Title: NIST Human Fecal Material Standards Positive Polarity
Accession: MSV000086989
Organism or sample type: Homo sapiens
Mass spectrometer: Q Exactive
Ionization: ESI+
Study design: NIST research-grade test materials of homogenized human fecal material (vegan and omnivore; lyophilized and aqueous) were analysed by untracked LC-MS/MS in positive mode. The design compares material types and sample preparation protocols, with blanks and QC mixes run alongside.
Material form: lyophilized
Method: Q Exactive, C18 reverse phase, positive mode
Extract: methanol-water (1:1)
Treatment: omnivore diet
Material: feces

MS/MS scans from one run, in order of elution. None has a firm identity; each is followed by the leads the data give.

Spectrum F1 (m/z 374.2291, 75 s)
strong (>30%): 86.097 [C5H12N+] 199.181 [C11H23N2O+]
medium (5-30%): 70.065 [C4H8N+] 72.081 [C4H10N+] 148.061 [C5H10NO4+] 189.124 [C8H17N2O3+] 200.185 227.176 [C12H23N2O2+] 261.145 [C11H21N2O5+]
weak (<5%): 84.045 84.081 [C5H10N+] 87.100 102.055 107.073 130.050 132.102 [C6H14NO2+] 141.066 143.119 147.077 159.077 [C6H11N2O3+] 185.165 187.072 200.140 228.179
ID: Ion C17H32N3O6+, likely [M+H]+ of C17H31N3O6; structure open.
Ranked candidates for C17H31N3O6 [M+H]+: 0.11 Leu-Leu-Glu, CC(C)CC(N)C(=O)NC(CC(C)C)C(=O)NC(CCC(=O)O)C(=O)O | 0.06 Ile-Leu-Glu, CCC(C)C(N)C(=O)NC(CC(C)C)C(=O)NC(CCC(=O)O)C(=O)O | 0.04 Ile-Ile-Glu, CCC(C)C(N)C(=O)NC(C(=O)NC(CCC(=O)O)C(=O)O)C(C)CC | 0.79 other

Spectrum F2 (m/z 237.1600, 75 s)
strong (>30%): 237.160 [precursor]
medium (5-30%): 120.081 [C8H10N+] 146.060 151.123 [C9H15N2+ loss of C4H6O2] 192.066
weak (<5%): 72.081 [C4H10N+] 84.081 [C5H10N+] 86.097 [C5H12N+] 87.044 [C4H7O2+] 99.081 [C6H11O+] 136.076 [C8H10NO+] 164.071 [C9H10NO2+ loss of C4H11N] 164.107 [C10H14NO+ loss of C3H7NO] 174.055 174.128 [C12H16N+ loss of CH5NO2] 179.071 192.102 [C11H14NO2+ loss of C2H7N] 192.139 [C12H18NO+ loss of CH3NO] 193.098 [C10H13N2O2+ loss of C3H8] 193.134 [C11H17N2O+ loss of C2H4O] 196.145 203.082 213.941 215.912 220.097 220.133 [C13H18NO2+ loss of NH3] 221.092 221.129 [C12H17N2O2+ loss of CH4]
ID: Best ion formula, uncertain: C13H21N2O2+. This scan alone may not settle the call.

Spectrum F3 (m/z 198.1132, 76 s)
strong (>30%): 128.951 154.087 [C8H12NO2+ loss of C2H4O] 198.113 [precursor]
medium (5-30%): 70.066 [C4H8N+] 72.081 [C4H10N+] 74.097 [C4H12N+] 86.097 [C5H12N+] 88.969 98.060 [C5H8NO+] 112.076 [C6H10NO+ loss of C4H6O2] 125.003 125.071 135.946 138.055 [C7H8NO2+ loss of C3H8O] 138.092 [C8H12NO+ loss of C2H4O2] 152.071 [C8H10NO2+ loss of C2H6O] 152.107 [C9H14NO+ loss of CH2O2] 153.066 154.123 [C9H16NO+ loss of CO2] 158.003 158.962 166.074 177.034 180.102 [C10H14NO2+ loss of H2O] 181.098 182.082 [C9H12NO3+ loss of CH4] 183.077 195.045
ID: Ion C10H16NO3+, likely [M+H]+ of C10H15NO3; structure open. This scan alone may not settle the call.

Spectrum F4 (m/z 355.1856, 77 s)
strong (>30%): 309.181 [C16H25N2O4+ loss of CH2O2] 355.185 [precursor]
medium (5-30%): 70.066 [C4H8N+] 84.081 [C5H10N+] 187.108 [C8H15N2O3+] 263.176 [C15H23N2O2+ loss of C2H4O4] 310.185
weak (<5%): 72.081 85.065 [C5H9O+] 86.097 [C5H12N+] 110.060 110.072 114.055 116.071 [C5H10NO2+] 127.087 128.071 129.103 130.087 [C6H12NO2+] 136.076 173.093 [C7H13N2O3+] 179.118 [C10H15N2O+] 225.124 [C11H17N2O3+] 226.090 240.124 [C12H18NO4+] 244.130 264.179 291.171 337.176
ID: Best ion formula, uncertain: C17H27N2O6+. This scan alone may not settle the call.

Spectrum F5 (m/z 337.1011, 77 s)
strong (>30%): 337.101 [precursor]
medium (5-30%): 70.065 [C4H8N+] 72.081 [C4H10N+] 84.081 [C5H10N+] 86.097 [C5H12N+] 116.071 [C5H10NO2+] 120.081 [C8H10N+] 122.072 128.071 [C6H10NO2+] 129.103 [C6H13N2O+] 130.087 [C6H12NO2+] 136.076 [C8H10NO+] 138.053 [C5H9NNaO2+] 152.071 [C8H10NO2+] 157.061 [C6H9N2O3+] 165.055 [C9H9O3+] 166.087 [C9H12NO2+] 181.086 [C10H13O3+] 182.082 [C9H12NO3+] 188.072 [C11H10NO2+] 192.113 193.118 209.129 [C11H17N2O2+] 221.129 241.116 249.085 [C10H14N2NaO4+ loss of C3H4O3] 276.135 302.103
ID: Best ion formula, uncertain: C13H18N2NaO7+. This ion alone may not settle the call.

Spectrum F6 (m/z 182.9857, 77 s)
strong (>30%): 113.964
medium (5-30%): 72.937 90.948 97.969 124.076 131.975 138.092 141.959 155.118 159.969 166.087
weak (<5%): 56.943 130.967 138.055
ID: Likely inorganic or metal-containing ion.

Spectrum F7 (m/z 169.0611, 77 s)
strong (>30%): 152.035 [C7H6NO3+ loss of NH3]
medium (5-30%): 100.112 151.087 153.038
weak (<5%): 86.097 109.065 124.076 125.060 142.134 150.055 152.071 154.074
ID: Ion C7H9N2O3+, likely [M+H]+ of C7H8N2O3; structure open.

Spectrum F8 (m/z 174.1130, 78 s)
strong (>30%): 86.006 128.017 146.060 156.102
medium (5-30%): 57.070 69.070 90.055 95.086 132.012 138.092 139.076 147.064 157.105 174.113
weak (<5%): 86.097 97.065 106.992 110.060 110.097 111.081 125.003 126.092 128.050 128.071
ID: Ion C8H16NO3+, likely [M+H]+ of C8H15NO3; structure open.

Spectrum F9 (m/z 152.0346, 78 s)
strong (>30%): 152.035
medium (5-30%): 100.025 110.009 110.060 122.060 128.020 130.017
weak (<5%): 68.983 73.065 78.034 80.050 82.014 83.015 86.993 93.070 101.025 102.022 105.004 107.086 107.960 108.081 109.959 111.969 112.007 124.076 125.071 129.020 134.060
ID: Best ion formula, uncertain: C7H6NO3+. This ion alone may not settle the call.

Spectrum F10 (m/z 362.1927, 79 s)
strong (>30%): 74.060 [C3H8NO+] 86.097 [C5H12N+] 140.071 [C7H10NO2+] 203.103 [C8H15N2O4+] 231.098 [C9H15N2O5+]
medium (5-30%): 56.050 [C3H6N+] 70.065 [C4H8N+] 72.081 [C4H10N+] 84.045 [C4H6NO+] 84.081 [C5H10N+] 101.071 [C4H9N2O+] 102.055 [C4H8NO2+] 110.072 [C5H8N3+] 116.071 [C5H10NO2+] 120.081 [C8H10N+] 132.102 [C6H14NO2+] 168.066 [C8H10NO3+] 170.045 [C7H8NO4+] 172.116 181.050 [C9H9O4+] 185.093 [C8H13N2O3+] 197.129 [C10H17N2O2+] 204.107 217.137 232.102 243.134 [C11H19N2O4+] 245.131 309.181
ID: [M+H]+ of C15H27N3O7; a weak lead is Thr-Glu-Ile, CCC(C)C(NC(=O)C(CCC(=O)O)NC(=O)C(N)C(C)O)C(=O)O or something close to it. Likely class: Polypeptides.
Ranked candidates for C15H27N3O7 [M+H]+: 0.25 Thr-Glu-Leu, CC(C)CC(NC(=O)C(CCC(=O)O)NC(=O)C(N)C(C)O)C(=O)O | 0.09 Thr-Glu-Ile, CCC(C)C(NC(=O)C(CCC(=O)O)NC(=O)C(N)C(C)O)C(=O)O | 0.66 other

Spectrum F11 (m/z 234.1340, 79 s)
strong (>30%): 90.055 [C3H8NO2+] 193.931
medium (5-30%): 58.066 [C3H8N+] 70.066 [C4H8N+] 72.045 [C3H6NO+] 72.081 [C4H10N+] 74.060 [C3H8NO+] 81.034 [C5H5O+] 81.070 [C6H9+] 84.081 [C5H10N+] 86.097 [C5H12N+] 98.024 [C4H4NO2+] 99.081 [C6H11O+] 109.065 [C7H9O+] 113.964 116.035 [C4H6NO3+] 129.070 138.092 [C8H12NO+ loss of C2H8O4] 170.914 181.086 [C10H13O3+ loss of 2 H2O + NH3] 188.925 198.113 [C10H16NO3+ loss of 2 H2O] 207.113 211.941 216.123 [C10H18NO4+ loss of H2O] 234.134 [precursor]
weak (<5%): 83.086 [C6H11+] 157.065
ID: Best ion formula, uncertain: C10H20NO5+. This spectrum alone may not be enough to confirm it.
Ranked candidates for C10H19NO5 [M+H]+: 0.24 CC(O)C(C)(C)C(O)C(=O)NCCC(=O)O | 0.76 other

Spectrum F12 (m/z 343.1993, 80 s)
strong (>30%): 86.097 [C5H12N+] 116.071 [C5H10NO2+] 200.140 [C9H18N3O2+]
medium (5-30%): 70.066 [C4H8N+] 72.081 [C4H10N+] 84.081 [C5H10N+] 87.055 [C3H7N2O+] 141.103 [C7H13N2O+] 155.118 [C8H15N2O+] 183.113 [C9H15N2O2+] 185.093 [C8H13N2O3+] 201.143 228.135 [C10H18N3O3+] 229.155 [C11H21N2O3+]
weak (<5%): 69.070 87.100 88.040 129.103 130.087 161.092 186.113 213.088 [C9H13N2O4+] 229.138 239.140 249.077 266.103 308.114 309.145
ID: [M+H]+ of C15H26N4O5; a weak lead is Asn-Leu-Pro, CC(C)CC(NC(=O)C(N)CC(N)=O)C(=O)N1CCCC1C(=O)O or something close to it.
Ranked candidates for C15H26N4O5 [M+H]+: 0.27 Asn-Ile-Pro, CCC(C)C(NC(=O)C(N)CC(N)=O)C(=O)N1CCCC1C(=O)O | 0.09 Asn-Leu-Pro, CC(C)CC(NC(=O)C(N)CC(N)=O)C(=O)N1CCCC1C(=O)O | 0.64 other

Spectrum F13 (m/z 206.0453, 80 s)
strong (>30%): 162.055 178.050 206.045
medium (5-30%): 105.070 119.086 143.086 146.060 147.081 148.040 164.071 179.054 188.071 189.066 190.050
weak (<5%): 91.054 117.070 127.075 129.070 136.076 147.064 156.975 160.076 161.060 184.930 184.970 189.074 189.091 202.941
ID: Probably not a sample metabolite as such: calcium adduct ion, CaC5H11N4ONa+.

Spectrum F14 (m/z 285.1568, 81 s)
strong (>30%): 285.156 [precursor]
medium (5-30%): 70.066 [C4H8N+] 84.081 [C5H10N+] 86.097 [C5H12N+] 87.044 [C4H7O2+] 116.071 [C5H10NO2+] 127.087 [C6H11N2O+] 184.109 [C8H14N3O2+] 240.134 [C11H18N3O3+ loss of CH3NO]
weak (<5%): 72.081 [C4H10N+] 101.060 [C5H9O2+] 130.087 [C6H12NO2+] 131.975 140.071 [C7H10NO2+] 142.123 [C8H16NO+] 146.093 [C5H12N3O2+] 150.092 [C9H12NO+] 153.055 [C8H9O3+] 155.082 [C7H11N2O2+] 172.040 173.093 [C7H13N2O3+] 195.113 [C10H15N2O2+ loss of C2H6N2O2] 214.098 [C12H12N3O+ loss of H9NO3] 217.016 230.114 [C9H16N3O4+ loss of C3H5N] 241.118 [C11H17N2O4+ loss of CH4N2] 249.135 [C12H17N4O2+ loss of 2 H2O] 267.145 [C12H19N4O3+ loss of H2O]
ID: Best ion formula, uncertain: C12H21N4O4+.

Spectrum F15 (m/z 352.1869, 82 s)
strong (>30%): 72.081 [C4H10N+] 143.118 [C7H15N2O+]
medium (5-30%): 70.066 [C4H8N+] 84.081 [C5H10N+] 86.097 [C5H12N+] 116.071 [C5H10NO2+] 120.081 [C8H10N+] 129.103 [C6H13N2O+] 136.076 [C8H10NO+] 138.053 143.082 [C6H11N2O2+] 144.122 144.139 [C8H18NO+] 161.092 [C6H13N2O3+] 165.055 [C9H9O3+] 166.087 [C9H12NO2+] 171.113 [C8H15N2O2+] 182.082 [C9H12NO3+] 189.087 [C7H13N2O4+] 191.118 [C11H15N2O+] 255.133 352.186 [precursor]
weak (<5%): 60.045 [C2H6NO+] 84.045 98.060 [C5H8NO+] 130.087 [C6H12NO2+] 235.108 [C12H15N2O3+] 308.159
ID: [M+H]+ of C17H25N3O5; a weak lead is Ala-Val-Tyr, CC(N)C(=O)NC(C(=O)NC(Cc1ccc(O)cc1)C(=O)O)C(C)C or something close to it.
Ranked candidates for C17H25N3O5 [M+H]+: 0.50 Ala-Val-Tyr, CC(N)C(=O)NC(C(=O)NC(Cc1ccc(O)cc1)C(=O)O)C(C)C | 0.10 Val-Ala-Tyr, CC(NC(=O)C(N)C(C)C)C(=O)NC(Cc1ccc(O)cc1)C(=O)O | 0.08 Gly-Leu-Tyr, CC(C)CC(NC(=O)CN)C(=O)NC(Cc1ccc(O)cc1)C(=O)O | 0.32 other
